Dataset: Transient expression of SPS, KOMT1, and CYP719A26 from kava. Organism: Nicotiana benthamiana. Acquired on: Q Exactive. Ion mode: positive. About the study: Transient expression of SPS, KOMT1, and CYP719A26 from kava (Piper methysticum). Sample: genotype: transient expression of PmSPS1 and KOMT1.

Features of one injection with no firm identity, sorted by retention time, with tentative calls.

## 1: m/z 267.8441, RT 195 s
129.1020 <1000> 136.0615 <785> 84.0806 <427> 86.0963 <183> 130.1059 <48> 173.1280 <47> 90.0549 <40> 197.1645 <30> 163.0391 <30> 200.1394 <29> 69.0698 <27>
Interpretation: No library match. Formula: undetermined.

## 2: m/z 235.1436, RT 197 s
147.0438 <1000>[C9H7O2+ coumaroyl acylium] 218.1165 <145>[C13H16NO2+ (loss of NH3)] 110.0710 <122> 72.0806 <113>[C4H10N+ from *CCCCN] 156.0769 <111> 89.1072 <89>[C4H13N2+ from *NCCCCN] 86.0963 <56>[C5H12N+] 235.1426 <56>[precursor] 120.0806 <52>[C8H10N+] 60.0444 <40>[C2H6NO+] 157.1016 <40> 70.0650 <26> 166.0607 <22> 115.0863 <21> 113.9637 <21>
Interpretation: [M+H]+ of C13H18N2O2, probably Coumaroyl putrescin, NCCCCNC(=O)C=Cc1ccc(O)cc1. Estimated probability 0.86.
Chance of each structure for C13H18N2O2 [M+H]+: Coumaroyl putrescin, NCCCCNC(=O)C=Cc1ccc(O)cc1: 86%; not listed: 14%

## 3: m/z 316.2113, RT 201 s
216.1226 <1000>[C10H18NO4+] 316.2112 <513>[precursor] 176.0914 <287>[C7H14NO4+] 159.0649 <132>[C7H11O4+] 85.0646 <47>[C5H9O+] 123.1167 <34> 102.0913 <26> 115.0386 <24> 84.0806 <23> 260.1485 <21> 144.0654 <21>
Interpretation: Tentatively COC(=O)CCC(=O)OCCN1C(C)(C)CC(O)CC1(C)C (C16H29NO5, [M+H]+). Estimated probability 0.66.
Chance of each structure for C16H29NO5 [M+H]+: COC(=O)CCC(=O)OCCN1C(C)(C)CC(O)CC1(C)C: 66%; C=C(CC(=O)OC)OOCCN1C(C)(C)CC(O)CC1(C)C: 6%; COC(=O)CCC(=O)OCCN1C(C)(C)CCC(O)C1(C)C: 3%; not listed: 25%

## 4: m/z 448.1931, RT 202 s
259.1184 <1000>[C13H15N4O2+] 302.1242 <465>[C14H16N5O3+] 448.1931 <389>[precursor] 406.1712 <279>[C18H24N5O6+ (loss of CH2N2)] 301.1401 <239>[C14H17N6O2+] 284.1133 <69> 319.1503 <53>[C14H19N6O3+] 431.1666 <31> 277.1288 <25>
Interpretation: Tentatively NC1=NC2NCC(CNc3ccc(C(=O)NC(CCC(=O)O)C(=O)O)cc3)NC2C(=O)N1 (C19H25N7O6, [M+H]+). Class: Carboxylic acids and derivatives. Estimated probability 0.60.
Chance of each structure for C19H25N7O6 [M+H]+: NC1=NC2NCC(CNc3ccc(C(=O)NC(CCC(=O)O)C(=O)O)cc3)NC2C(=O)N1: 60%; not listed: 40%

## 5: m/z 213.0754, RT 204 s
155.0700 <1000>[C8H11O3+ (loss of C2H2O2)] 163.0387 <921>[C9H7O3+ (loss of CH6O2)] 140.0466 <815>[C7H8O3+•] 107.0490 <491>[C7H7O+] 135.0439 <203>[C8H7O2+ (loss of C2H6O3)] 167.0699 <189>[C9H11O3+ (loss of CH2O2)] 123.0439 <121>[C7H7O2+ (loss of C3H6O3)] 195.0651 <103>[C10H11O4+ (loss of H2O)] 84.9596 <83> 88.0756 <80> 213.0755 <65>[precursor] 100.0391 <57> 125.0707 <47> 145.0398 <47> 173.0813 <45> 195.0798 <24> 185.1283 <22> 95.0490 <22> 130.0496 <20>
Interpretation: Tentatively Danielone, COc1cc(C(=O)CO)cc(OC)c1O or a related isomer (C10H12O5, [M+H]+). Estimated probability 0.53.
Chance of each structure for C10H12O5 [M+H]+: Danielone, COc1cc(C(=O)CO)cc(OC)c1O: 44%; not listed: 56%

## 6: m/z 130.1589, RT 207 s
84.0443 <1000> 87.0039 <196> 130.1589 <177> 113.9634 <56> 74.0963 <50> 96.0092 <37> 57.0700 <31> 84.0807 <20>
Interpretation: The ion is C8H20N+. Some main peaks are unassigned, so the spectrum may be mixed.

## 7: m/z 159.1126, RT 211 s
72.0443 <1000>[C3H6NO+ (loss of C4H9NO)] 114.0548 <427>[C5H8NO2+ (loss of C2H7N)] 72.0807 <327>[C4H10N+ (loss of C3H5NO2)] 159.1122 <152>[precursor] 114.0912 <84>[C6H12NO+ (loss of CH3NO)] 86.0964 <72>[C5H12N+ (loss of C2H3NO2)] 118.0860 <71>[C5H12NO2+ (loss of C2H3N)] 131.1178 <70>[C6H15N2O+ (loss of CO)] 70.0287 <66>[C3H4NO+ (loss of C4H11NO)] 69.0699 <29>
Interpretation: Tentatively N,N-dimethylmorpholine-4-carboxamide, CN(C)C(=O)N1CCOCC1 (C7H14N2O2, [M+H]+). Estimated probability 0.60.
Chance of each structure for C7H14N2O2 [M+H]+: N,N-dimethylmorpholine-4-carboxamide, CN(C)C(=O)N1CCOCC1: 60%; not listed: 40%

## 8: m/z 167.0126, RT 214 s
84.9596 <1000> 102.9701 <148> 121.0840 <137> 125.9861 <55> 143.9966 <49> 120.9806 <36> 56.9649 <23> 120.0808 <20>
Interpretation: Likely inorganic or metal-containing ion. Estimated probability 0.80.
